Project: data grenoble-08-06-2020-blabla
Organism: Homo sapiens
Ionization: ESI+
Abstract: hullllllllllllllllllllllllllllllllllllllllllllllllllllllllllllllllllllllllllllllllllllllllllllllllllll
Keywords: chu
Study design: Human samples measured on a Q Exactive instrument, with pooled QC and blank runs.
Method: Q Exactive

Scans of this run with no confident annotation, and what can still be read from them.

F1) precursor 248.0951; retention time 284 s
76.040|3%; 79.055|26% (C6H7+ loss of C4H11NO4S); 81.034|4%; 81.070|5% (C6H9+ loss of C4H9NO4S); 83.050|19% (C5H7O+ loss of C5H11NO3S); 95.050|8% (C6H7O+ loss of C4H11NO3S); 107.049|83% (C7H7O+ loss of C3H11NO3S); 108.045|6%; 109.029|7% (C6H5O2+ loss of C4H13NO2S); 109.065|7% (C7H9O+ loss of C3H9NO3S); 111.044|7% (C6H7O2+ loss of C4H11NO2S); 125.060|13% (C7H9O2+ loss of C3H9NO2S); 126.055|7%; 135.044|31% (C8H7O2+ loss of C2H11NO2S); 137.059|12% (C8H9O2+ loss of C2H9NO2S); 143.016|5% (C6H7O2S+ loss of C4H11NO2); 153.054|21% (C8H9O3+ loss of C2H9NOS); 168.065|18% (C8H10NO3+ loss of C2H8OS); 171.065|44% (C8H11O4+ loss of C2H7NS); 184.097|3%; 212.091|8% (C10H14NO4+ loss of H4S); 230.174|3%; 231.068|100%; 248.094|20% (C10H18NO4S+ (precursor))
What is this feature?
Composition C10H18NO4S+; not identified further. Confidence 0.99.

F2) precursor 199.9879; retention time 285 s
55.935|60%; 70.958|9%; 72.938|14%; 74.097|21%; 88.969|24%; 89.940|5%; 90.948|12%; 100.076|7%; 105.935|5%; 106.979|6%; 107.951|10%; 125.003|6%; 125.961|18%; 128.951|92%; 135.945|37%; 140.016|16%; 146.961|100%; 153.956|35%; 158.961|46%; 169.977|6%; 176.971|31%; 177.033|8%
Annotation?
Reads as inorganic or metal-containing ion. Confidence 0.80.

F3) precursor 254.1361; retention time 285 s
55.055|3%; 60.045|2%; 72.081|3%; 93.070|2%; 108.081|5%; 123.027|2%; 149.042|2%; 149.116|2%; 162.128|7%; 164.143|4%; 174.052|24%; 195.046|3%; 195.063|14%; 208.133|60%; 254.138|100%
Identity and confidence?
Tentative composition C11H21NNaO4+.

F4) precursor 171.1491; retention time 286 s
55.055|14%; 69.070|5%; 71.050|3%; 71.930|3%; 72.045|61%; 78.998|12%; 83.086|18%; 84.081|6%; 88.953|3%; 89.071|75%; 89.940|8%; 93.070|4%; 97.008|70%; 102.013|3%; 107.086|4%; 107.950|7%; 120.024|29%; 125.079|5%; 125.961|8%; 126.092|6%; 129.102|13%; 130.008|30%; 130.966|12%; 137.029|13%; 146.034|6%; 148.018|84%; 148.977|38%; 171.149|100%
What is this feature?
Ion C9H19N2O+, likely [M+H]+ of C9H18N2O; structure open.

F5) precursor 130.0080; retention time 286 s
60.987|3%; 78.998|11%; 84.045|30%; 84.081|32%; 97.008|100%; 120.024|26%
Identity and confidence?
Probably not a sample metabolite as such: aluminium adduct ion, AlC3H5NO3+. Confidence 0.52.

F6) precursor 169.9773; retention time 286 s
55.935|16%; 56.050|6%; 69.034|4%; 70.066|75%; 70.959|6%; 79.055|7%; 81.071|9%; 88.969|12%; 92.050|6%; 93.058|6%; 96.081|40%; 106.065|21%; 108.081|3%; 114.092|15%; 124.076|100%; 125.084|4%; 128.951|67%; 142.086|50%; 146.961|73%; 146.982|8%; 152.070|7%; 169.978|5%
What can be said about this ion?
Probably not a sample metabolite as such: iron adduct ion, FeC4H6N2O2+. Confidence 0.83.

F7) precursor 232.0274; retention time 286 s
60.082|10%; 85.029|100% (C4H5O2+ loss of C4H5NO3S); 110.060|30% (C6H8NO+ loss of C2H2O4S); 152.071|89% (C8H10NO2+ (piece *Oc1ccc(NC(C)=O)cc1)); 173.081|14%; 232.027|18% (C8H10NO5S+ (precursor))
Annotation?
[M+H]+ of C8H9NO5S, probably Paracetamol sulfate, CC(=O)Nc1ccc(OS(=O)(=O)O)cc1. Class: Organic sulfuric acids and derivatives. Confidence 0.80.
Chance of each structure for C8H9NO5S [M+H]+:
  Paracetamol sulfate, CC(=O)Nc1ccc(OS(=O)(=O)O)cc1, p=0.80
  not listed, p=0.20

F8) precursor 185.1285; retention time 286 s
98.060|13% (C5H8NO+ loss of C4H9NO); 100.076|7% (C5H10NO+ loss of C4H7NO); 125.107|24% (C7H13N2+ loss of C2H4O2); 126.091|100% (C7H12NO+ loss of C2H5NO); 143.118|14% (C7H15N2O+ loss of C2H2O); 185.128|25% (C9H17N2O2+ (precursor))
Identity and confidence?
Tentatively N-[3-(2-oxopyrrolidin-1-yl)propyl]acetamide, CC(=O)NCCCN1CCCC1=O or a related isomer (C9H16N2O2, [M+H]+). Class: Pyrrolidines. Confidence 0.52.
Chance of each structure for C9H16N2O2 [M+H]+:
  N-[3-(2-oxopyrrolidin-1-yl)propyl]acetamide, CC(=O)NCCCN1CCCC1=O, p=0.45
  not listed, p=0.55

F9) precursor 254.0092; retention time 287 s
55.055|4% (C4H7+ loss of C4H2NNaO5S); 60.045|5% (C2H6NO+ loss of C6H3NaO4S); 67.055|4%; 69.071|3%; 81.070|4%; 88.040|9% (C3H6NO2+ loss of C5H3NaO3S); 95.086|6%; 108.081|10%; 120.978|6%; 123.044|4% (C7H7O2+ loss of CH2NNaO3S); 162.128|9%; 174.052|100% (C8H9NNaO2+ loss of SO3); 208.133|79%; 212.073|3%; 254.009|43% (C8H9NNaO5S+ (precursor))
Identity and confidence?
[M+Na]+ of C8H9NO5S, probably Paracetamol sulfate, CC(=O)Nc1ccc(OS(=O)(=O)O)cc1. Class: Organic sulfuric acids and derivatives. Confidence 0.81.
Chance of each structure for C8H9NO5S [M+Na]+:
  Paracetamol sulfate, CC(=O)Nc1ccc(OS(=O)(=O)O)cc1, p=0.81
  not listed, p=0.19

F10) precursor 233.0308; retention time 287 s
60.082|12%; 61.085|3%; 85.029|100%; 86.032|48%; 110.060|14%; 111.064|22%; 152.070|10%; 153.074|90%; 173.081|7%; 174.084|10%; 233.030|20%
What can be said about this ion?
Composition C8H10NO5S+; not identified further. The selected precursor is its M+1 isotope peak.

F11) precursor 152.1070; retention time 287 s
91.055|100% (C7H7+ loss of C2H7NO); 110.060|32% (C6H8NO+ loss of C3H6); 152.107|20% (C9H14NO+ (precursor))
Which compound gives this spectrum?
Ion C9H14NO+, likely [M+H]+ of C9H13NO; structure open. Confidence 0.84.

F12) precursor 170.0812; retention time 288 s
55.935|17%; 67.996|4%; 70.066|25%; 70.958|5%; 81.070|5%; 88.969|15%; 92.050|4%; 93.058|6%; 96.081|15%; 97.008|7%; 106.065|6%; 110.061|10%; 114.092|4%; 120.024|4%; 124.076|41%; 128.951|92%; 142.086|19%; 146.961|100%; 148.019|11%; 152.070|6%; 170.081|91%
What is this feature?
Tentative composition C8H12NO3+. Some main peaks are unassigned, so the spectrum may be mixed.

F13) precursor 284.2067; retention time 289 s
57.071|7% (C4H9+); 58.066|29%; 69.071|4% (C5H9+); 71.050|3%; 84.081|4%; 88.076|5%; 89.060|34% (C4H9O2+ loss of C8H21NO4); 93.070|3%; 96.948|3%; 102.092|5%; 130.086|3%; 133.086|25% (C6H13O3+ loss of C6H17NO3); 177.112|4%; 226.107|5%; 238.053|6%; 239.149|100% (C10H23O6+ loss of C2H7N)
Best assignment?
Composition C12H30NO6+; not identified further. Class: Organooxygen compounds. A better scan would help confirm this. Confidence 0.96.

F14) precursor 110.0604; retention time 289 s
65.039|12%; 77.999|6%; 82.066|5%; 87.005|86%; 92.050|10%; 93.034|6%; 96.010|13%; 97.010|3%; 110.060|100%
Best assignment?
Ion C6H8NO+, likely [M+H]+ of C6H7NO; structure open.

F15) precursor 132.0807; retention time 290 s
69.070|1%; 86.097|19%; 91.055|1% (C7H7+ loss of C2H3N); 105.070|3% (C8H9+ loss of HCN); 115.054|5% (C9H7+ loss of NH3); 117.057|18% (C8H7N+•); 130.065|2%; 132.081|100% (C9H10N+ (precursor))
Annotation?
Composition C9H10N+; not identified further. Class: Indoles and derivatives. Confidence 1.00.

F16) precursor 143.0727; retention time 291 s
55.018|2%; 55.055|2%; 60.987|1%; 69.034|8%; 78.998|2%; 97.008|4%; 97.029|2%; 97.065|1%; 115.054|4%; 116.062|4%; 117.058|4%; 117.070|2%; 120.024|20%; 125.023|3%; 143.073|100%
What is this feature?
Precursor loses HCN to 116.062. By mass alone: 115.054 C9H7+, 97.029 C5H5O2+, 69.034 C4H5O+, 55.055 C4H7+, 55.018 C3H3O+.

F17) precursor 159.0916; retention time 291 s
115.054|4% (C9H7+ loss of CH4N2); 117.058|5%; 130.065|11% (C9H8N+ loss of CH3N); 132.081|67% (C9H10N+ loss of HCN); 142.065|11% (C10H8N+ loss of NH3); 159.092|100% (C10H11N2+ (precursor))
Best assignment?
Ion C10H11N2+, likely [M+H]+ of C10H10N2; structure open. Confidence 0.81.
Chance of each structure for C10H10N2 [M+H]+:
  1,2,3,4-tetrahydropyrrolo[2,3-b]indole, c1ccc2c3c([nH]c2c1)NCC3, p=0.15
  not listed, p=0.85

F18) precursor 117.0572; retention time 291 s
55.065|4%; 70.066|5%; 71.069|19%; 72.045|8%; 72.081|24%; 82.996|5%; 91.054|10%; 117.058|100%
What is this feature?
Not annotated.

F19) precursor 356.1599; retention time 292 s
67.055|3%; 72.081|6% (C4H10N+); 96.950|8%; 118.065|13% (C8H8N+); 132.081|4%; 144.081|11% (C10H10N+); 146.060|57% (C9H8NO+); 159.091|6%; 170.061|4%; 188.070|97% (C11H10NO2+ loss of C8H12N2O2); 205.097|100% (C11H13N2O2+ loss of C8H9NO2); 272.835|4%; 275.038|4%
Which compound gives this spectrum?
Tentative composition C19H22N3O4+. Confidence 0.77.
Chance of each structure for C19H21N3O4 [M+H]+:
  Cc1noc(C)c1CCC(=O)NC(Cc1c[nH]c2ccccc12)C(=O)O, p=0.20
  Cc1ncc(CO)c(CNC(Cc2c[nH]c3ccccc23)C(=O)O)c1O, p=0.04
  not listed, p=0.76
